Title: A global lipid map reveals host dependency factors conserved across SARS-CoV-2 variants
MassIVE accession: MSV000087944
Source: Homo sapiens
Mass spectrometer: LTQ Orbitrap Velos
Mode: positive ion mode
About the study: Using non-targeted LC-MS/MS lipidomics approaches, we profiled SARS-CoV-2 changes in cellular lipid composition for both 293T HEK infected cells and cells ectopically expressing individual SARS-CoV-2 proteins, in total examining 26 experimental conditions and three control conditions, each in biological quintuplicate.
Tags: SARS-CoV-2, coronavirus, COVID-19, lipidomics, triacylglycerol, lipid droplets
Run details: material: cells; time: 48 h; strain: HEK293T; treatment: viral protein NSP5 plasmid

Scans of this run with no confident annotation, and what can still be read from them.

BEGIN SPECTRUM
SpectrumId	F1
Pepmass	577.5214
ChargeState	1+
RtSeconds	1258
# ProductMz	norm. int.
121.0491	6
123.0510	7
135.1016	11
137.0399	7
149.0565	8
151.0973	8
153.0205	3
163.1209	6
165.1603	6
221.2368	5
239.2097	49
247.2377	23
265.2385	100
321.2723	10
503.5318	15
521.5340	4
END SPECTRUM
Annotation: Tentative composition C37H69O4+. Some main peaks are unassigned, so the spectrum may be mixed.

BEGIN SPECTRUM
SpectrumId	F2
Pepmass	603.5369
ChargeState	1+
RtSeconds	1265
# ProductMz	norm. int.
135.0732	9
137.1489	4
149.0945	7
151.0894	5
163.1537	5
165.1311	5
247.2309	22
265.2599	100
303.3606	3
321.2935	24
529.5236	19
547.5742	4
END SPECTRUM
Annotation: Tentative composition C39H71O4+. Some main peaks are unassigned, so the spectrum may be mixed.

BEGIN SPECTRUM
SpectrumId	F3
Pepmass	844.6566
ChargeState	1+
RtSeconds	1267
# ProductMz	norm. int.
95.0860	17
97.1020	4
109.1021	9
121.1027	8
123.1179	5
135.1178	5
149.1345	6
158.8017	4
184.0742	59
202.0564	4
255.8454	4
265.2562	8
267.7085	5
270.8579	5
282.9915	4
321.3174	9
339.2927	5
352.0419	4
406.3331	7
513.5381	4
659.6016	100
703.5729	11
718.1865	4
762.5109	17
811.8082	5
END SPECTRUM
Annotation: By mass alone: 135.1178 C10H15+, 109.1021 C8H13+, 95.0860 C7H11+.

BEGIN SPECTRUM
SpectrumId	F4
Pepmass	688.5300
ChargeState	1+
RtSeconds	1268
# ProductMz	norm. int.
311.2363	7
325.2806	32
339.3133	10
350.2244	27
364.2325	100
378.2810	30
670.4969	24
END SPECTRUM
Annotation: Tentative composition C38H75NO7P+. Estimated probability 0.57.
Peak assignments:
- 311.2363 C15H36O4P+
- 378.2810 C26H36NO+
- 670.4969 C38H71O7P+•

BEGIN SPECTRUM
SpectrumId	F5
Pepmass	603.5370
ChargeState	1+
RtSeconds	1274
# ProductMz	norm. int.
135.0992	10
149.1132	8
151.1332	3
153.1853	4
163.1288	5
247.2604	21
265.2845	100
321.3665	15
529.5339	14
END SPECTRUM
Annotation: Ion formula C39H71O4+; adduct and structure open. A better scan would help confirm this. Some main peaks are unassigned, so the spectrum may be mixed.

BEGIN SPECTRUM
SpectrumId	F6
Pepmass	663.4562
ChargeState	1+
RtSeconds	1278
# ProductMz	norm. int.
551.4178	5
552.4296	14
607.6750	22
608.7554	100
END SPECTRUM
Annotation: Ion formula C42H64O4P+; adduct and structure open. A better scan would help confirm this. Some main peaks are unassigned, so the spectrum may be mixed.

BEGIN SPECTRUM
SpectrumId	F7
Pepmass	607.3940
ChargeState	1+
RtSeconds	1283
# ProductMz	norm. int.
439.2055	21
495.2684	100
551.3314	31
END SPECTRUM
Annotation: C38H56O4P+; most likely C38H55O4P as [M+H]+. No structure assigned. Estimated probability 0.88.
Peak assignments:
- 439.2055 C26H32O4P+
- 495.2684 C30H40O4P+
- 551.3314 C34H48O4P+
Structure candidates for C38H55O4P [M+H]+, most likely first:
- CC(C)(C)c1ccc(OP(=O)(Oc2ccc(C(C)(C)C)cc2C(C)(C)C)Oc2ccc(C(C)(C)C)cc2C(C)(C)C)cc1 (in silico): 16%
- (2-tert-butylphenyl) bis(2,4-ditert-butylphenyl) phosphate, CC(C)(C)c1ccc(OP(=O)(Oc2ccccc2C(C)(C)C)Oc2ccc(C(C)(C)C)cc2C(C)(C)C)c(C(C)(C)C)c1: 4%
- other: 80%

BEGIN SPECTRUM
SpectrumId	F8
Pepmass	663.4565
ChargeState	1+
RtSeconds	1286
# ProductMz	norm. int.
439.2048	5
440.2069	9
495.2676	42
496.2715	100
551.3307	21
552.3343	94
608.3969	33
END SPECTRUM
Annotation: [M+H]+ of C42H63O4P, probably Tris(2,4-di-tert-butylphenyl)phosphate, CC(C)(C)c1ccc(OP(=O)(Oc2ccc(C(C)(C)C)cc2C(C)(C)C)Oc2ccc(C(C)(C)C)cc2C(C)(C)C)c(C(C)(C)C)c1.

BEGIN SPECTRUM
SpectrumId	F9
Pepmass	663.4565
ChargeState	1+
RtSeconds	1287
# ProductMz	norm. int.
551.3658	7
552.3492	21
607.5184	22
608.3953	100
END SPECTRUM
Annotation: Ion formula C42H64O4P+; adduct and structure open. A better scan would help confirm this.

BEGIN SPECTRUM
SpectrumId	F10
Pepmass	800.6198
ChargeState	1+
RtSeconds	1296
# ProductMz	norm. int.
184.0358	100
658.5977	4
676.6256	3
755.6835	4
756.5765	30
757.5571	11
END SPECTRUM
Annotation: Tentative composition C45H87NO8P+.

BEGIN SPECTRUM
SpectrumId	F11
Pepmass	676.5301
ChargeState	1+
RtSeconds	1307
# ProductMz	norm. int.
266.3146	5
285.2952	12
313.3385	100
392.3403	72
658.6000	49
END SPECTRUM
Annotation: Ion formula C37H75NO7P+; adduct and structure open. A better scan would help confirm this. Some main peaks are unassigned, so the spectrum may be mixed.

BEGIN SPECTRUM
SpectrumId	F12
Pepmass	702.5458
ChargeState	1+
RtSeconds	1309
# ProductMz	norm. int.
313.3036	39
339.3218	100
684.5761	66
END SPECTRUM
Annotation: Tentative composition C39H77NO7P+. Some main peaks are unassigned, so the spectrum may be mixed.

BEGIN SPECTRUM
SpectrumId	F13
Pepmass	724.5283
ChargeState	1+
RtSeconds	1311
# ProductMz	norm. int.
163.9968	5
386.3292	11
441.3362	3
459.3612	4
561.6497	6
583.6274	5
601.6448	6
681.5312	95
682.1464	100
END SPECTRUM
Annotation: Ion formula C39H76NNaO7P+; adduct and structure open. A better scan would help confirm this. Some main peaks are unassigned, so the spectrum may be mixed.

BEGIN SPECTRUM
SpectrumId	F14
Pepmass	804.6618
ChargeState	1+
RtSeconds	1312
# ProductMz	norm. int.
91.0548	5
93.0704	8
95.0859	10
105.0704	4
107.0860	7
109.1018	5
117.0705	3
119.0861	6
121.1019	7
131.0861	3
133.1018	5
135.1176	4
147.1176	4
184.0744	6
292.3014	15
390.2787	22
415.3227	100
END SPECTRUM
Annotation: By mass alone: 121.1019 C9H13+, 119.0861 C9H11+, 109.1018 C8H13+, 107.0860 C8H11+, 95.0859 C7H11+, 93.0704 C7H9+, 91.0548 C7H7+.

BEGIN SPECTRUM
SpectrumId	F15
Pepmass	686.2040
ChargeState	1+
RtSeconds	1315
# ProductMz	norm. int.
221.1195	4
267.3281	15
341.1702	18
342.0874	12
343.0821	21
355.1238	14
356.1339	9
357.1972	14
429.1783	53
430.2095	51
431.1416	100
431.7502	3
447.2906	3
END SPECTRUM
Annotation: Likely siloxane background ion. A better scan would help confirm this. Estimated probability 0.93.

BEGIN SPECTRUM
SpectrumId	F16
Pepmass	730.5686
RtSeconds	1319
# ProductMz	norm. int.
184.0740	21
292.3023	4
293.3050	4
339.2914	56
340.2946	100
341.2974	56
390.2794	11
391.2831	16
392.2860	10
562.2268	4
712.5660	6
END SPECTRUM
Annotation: Tentative composition C41H79NO7P+. The selected precursor is its M+2 isotope peak. Estimated probability 0.71.
